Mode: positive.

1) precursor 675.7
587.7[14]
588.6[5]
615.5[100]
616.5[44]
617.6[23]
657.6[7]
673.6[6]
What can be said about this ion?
Reads as inorganic or metal-containing ion. It comes off at 283 s.

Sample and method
Sample origin: Halococcoides cellulosivorans
Mass spectrometer: LTQ XL
Study design: Intact polar lipids of halo(alkali)philic archaea from hypersaline lakes were profiled, one run per strain. The design is a survey of lipid composition across species, with no experimental treatment.
Setting: hypersaline lake isolate
Material: archaeal biomass lipid extract
Dataset: Lipidome of archaea From Hypersaline Lakes2
Keywords: amylolytic natronoarchaea, sulfur-respiring haloarchaea, hypersaline lakes, lipids, archaea
